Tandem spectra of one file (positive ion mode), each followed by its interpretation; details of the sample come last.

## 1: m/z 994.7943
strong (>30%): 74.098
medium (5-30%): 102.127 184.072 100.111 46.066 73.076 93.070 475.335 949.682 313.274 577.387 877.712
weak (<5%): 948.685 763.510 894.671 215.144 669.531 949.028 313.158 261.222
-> Fragments with one fitting formula: 102.127 C6H16N+, 100.111 C6H14N+, 93.070 C7H9+, 73.076 C3H9N2+, 46.066 C2H8N+.

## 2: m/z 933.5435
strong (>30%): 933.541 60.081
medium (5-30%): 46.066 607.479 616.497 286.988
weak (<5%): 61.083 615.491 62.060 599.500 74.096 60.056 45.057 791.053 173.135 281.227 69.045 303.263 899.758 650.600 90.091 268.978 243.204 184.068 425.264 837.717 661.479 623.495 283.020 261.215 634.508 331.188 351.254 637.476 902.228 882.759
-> Fragments with one fitting formula: 90.091 C4H12NO+, 74.096 C4H12N+, 69.045 C3H5N2+, 62.060 C2H8NO+, 60.081 C3H10N+, 46.066 C2H8N+.

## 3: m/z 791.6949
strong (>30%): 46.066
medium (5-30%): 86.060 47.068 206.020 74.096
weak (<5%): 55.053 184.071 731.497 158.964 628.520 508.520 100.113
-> Fragments with one fitting formula: 86.060 C4H8NO+, 74.096 C4H12N+, 46.066 C2H8N+.

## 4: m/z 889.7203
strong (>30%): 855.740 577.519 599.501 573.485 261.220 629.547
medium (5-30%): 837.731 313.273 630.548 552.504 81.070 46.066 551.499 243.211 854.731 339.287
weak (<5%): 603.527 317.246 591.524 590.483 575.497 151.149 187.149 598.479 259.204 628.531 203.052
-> Fragments with one fitting formula: 81.070 C6H9+, 46.066 C2H8N+.

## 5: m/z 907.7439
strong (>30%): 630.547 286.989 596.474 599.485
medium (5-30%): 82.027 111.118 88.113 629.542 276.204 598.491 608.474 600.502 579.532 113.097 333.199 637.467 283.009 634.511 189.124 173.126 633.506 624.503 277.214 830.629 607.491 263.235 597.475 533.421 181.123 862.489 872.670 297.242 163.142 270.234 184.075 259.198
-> Fragments with one fitting formula: 113.097 C7H13O+, 88.113 C5H14N+.

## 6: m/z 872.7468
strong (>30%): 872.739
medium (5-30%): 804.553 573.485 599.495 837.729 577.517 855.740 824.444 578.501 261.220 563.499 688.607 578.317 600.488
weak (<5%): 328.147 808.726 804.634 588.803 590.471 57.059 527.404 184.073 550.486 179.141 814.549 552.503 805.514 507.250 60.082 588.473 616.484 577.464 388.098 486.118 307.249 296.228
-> Precursor loses CH2O2 + H2O to 808.726.

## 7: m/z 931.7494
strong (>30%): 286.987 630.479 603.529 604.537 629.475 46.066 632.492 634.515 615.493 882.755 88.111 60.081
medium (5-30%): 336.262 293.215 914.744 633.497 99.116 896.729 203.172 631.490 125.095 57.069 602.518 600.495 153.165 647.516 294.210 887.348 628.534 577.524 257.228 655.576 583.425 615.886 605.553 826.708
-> Fragments with one fitting formula: 153.165 C11H21+, 99.116 C7H15+, 88.111 C5H14N+, 60.081 C3H10N+, 57.069 C4H9+, 46.066 C2H8N+.

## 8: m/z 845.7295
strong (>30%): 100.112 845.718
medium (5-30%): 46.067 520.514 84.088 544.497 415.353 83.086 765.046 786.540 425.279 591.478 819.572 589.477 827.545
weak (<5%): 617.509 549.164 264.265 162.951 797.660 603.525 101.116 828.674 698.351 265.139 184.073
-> Fragments with one fitting formula: 100.112 C6H14N+, 83.086 C6H11+.

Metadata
Species: Homo sapiens
Mass spectrometer: 6545 Q-TOF LC/MS
Study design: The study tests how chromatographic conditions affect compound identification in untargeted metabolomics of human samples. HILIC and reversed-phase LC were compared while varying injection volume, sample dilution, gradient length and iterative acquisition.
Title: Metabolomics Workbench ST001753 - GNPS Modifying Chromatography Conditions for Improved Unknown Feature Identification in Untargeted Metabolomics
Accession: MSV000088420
